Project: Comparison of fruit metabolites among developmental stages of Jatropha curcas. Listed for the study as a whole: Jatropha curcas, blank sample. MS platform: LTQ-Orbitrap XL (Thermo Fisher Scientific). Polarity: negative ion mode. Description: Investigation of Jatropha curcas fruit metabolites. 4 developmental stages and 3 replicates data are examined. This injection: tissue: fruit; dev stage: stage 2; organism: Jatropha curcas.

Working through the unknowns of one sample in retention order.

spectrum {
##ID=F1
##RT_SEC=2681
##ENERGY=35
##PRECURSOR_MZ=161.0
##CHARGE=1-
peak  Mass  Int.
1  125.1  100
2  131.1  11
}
Ion formula C6H3Cl2O-; adduct and structure open. This scan alone may not settle the call.

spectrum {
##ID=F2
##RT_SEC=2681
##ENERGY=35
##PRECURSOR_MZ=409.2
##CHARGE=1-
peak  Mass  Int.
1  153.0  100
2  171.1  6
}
Ion formula C19H38O7P-; adduct and structure open. This scan alone may not settle the call.

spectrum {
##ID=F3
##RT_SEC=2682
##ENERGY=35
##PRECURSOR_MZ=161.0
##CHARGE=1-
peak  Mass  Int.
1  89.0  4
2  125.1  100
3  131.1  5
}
Ion formula C6H3Cl2O-; adduct and structure open. This scan alone may not settle the call.

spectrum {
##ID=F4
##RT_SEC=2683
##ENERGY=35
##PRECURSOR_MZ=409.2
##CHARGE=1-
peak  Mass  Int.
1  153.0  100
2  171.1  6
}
Best ion formula, uncertain: C19H38O7P-. This scan alone may not settle the call.

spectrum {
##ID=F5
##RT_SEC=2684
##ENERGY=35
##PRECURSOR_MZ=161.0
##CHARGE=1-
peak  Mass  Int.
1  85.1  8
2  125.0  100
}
Reads as inorganic or metal-containing ion.

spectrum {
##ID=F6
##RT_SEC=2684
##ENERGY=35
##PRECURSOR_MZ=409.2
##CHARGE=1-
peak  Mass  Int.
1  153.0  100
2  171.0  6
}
Ion formula C19H38O7P-; adduct and structure open. This scan alone may not settle the call.

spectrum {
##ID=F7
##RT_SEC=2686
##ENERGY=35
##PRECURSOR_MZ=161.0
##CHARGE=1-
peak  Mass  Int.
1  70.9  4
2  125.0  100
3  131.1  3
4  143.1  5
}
Best ion formula, uncertain: C6H3Cl2O-. This scan alone may not settle the call.

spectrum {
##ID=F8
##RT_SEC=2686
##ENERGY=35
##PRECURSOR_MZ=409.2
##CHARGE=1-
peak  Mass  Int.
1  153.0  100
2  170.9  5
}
Probably LPA 16:0, C19H39O7P, as [M-H]-. This scan alone may not settle the call.

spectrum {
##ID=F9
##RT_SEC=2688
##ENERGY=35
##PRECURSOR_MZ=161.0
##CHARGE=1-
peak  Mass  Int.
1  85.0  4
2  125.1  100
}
Best ion formula, uncertain: C6H3Cl2O-. This scan alone may not settle the call.

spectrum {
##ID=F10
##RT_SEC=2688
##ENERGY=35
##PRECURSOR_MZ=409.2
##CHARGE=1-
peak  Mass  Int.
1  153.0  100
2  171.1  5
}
Ion formula C19H38O7P-; adduct and structure open. This scan alone may not settle the call.

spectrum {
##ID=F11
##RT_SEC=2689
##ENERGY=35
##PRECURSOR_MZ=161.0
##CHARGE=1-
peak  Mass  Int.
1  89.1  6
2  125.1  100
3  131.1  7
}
Best ion formula, uncertain: C6H3Cl2O-. This scan alone may not settle the call.

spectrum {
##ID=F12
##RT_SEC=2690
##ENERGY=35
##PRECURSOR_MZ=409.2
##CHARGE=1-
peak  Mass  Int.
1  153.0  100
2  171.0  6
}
Ion formula C19H38O7P-; adduct and structure open. This scan alone may not settle the call.

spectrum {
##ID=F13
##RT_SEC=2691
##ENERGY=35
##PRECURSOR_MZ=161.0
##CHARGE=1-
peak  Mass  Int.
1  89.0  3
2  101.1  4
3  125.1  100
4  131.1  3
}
Best ion formula, uncertain: C6H3Cl2O-. This scan alone may not settle the call.

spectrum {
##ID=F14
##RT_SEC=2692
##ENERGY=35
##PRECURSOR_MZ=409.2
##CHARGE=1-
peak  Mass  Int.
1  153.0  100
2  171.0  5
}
Best ion formula, uncertain: C19H38O7P-. This scan alone may not settle the call.

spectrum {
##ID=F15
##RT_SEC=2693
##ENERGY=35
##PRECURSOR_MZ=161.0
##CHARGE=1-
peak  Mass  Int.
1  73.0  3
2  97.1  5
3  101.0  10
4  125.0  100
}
Best ion formula, uncertain: C6H3Cl2O-. This scan alone may not settle the call.

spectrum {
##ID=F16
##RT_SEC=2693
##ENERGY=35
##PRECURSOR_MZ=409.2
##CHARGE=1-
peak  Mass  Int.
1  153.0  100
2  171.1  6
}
A weak lead: LPA 16:0, C19H39O7P, [M-H]-. This scan alone may not settle the call.

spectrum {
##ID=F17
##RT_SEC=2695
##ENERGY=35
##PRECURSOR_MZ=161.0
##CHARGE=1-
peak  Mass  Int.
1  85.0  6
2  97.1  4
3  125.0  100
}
Ion formula C6H3Cl2O-; adduct and structure open. This scan alone may not settle the call.

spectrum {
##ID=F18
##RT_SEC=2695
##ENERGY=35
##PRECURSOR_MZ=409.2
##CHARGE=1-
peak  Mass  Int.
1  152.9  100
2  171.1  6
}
Best ion formula, uncertain: C19H38O7P-. This scan alone may not settle the call.

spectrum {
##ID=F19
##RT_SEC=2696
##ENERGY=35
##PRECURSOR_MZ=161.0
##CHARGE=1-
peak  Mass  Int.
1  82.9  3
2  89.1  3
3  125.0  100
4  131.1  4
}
Ion formula C6H3Cl2O-; adduct and structure open. This scan alone may not settle the call.

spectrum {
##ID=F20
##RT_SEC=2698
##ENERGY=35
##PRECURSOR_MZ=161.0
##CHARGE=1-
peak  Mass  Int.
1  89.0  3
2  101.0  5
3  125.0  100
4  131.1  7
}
Ion formula C6H3Cl2O-; adduct and structure open. This scan alone may not settle the call.

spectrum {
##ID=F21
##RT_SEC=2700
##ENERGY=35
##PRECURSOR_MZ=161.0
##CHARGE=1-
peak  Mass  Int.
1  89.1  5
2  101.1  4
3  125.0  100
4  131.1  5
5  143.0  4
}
Ion formula C6H3Cl2O-; adduct and structure open. This scan alone may not settle the call.

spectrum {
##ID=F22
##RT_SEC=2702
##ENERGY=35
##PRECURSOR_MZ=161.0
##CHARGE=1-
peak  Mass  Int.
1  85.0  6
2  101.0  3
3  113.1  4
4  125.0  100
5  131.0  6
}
Ion formula C6H3Cl2O-; adduct and structure open. This scan alone may not settle the call.

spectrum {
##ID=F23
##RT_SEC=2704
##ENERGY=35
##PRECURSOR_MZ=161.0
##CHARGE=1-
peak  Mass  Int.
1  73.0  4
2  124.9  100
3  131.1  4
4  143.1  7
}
Best ion formula, uncertain: C6H3Cl2O-. This scan alone may not settle the call.

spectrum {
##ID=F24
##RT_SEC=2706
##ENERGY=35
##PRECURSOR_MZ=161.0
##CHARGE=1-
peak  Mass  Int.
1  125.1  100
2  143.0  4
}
Best ion formula, uncertain: C6H3Cl2O-. This scan alone may not settle the call.

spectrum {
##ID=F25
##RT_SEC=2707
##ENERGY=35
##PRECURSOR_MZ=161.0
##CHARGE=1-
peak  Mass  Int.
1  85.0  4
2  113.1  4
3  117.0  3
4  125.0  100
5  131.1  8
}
Best ion formula, uncertain: C6H3Cl2O-. This scan alone may not settle the call.
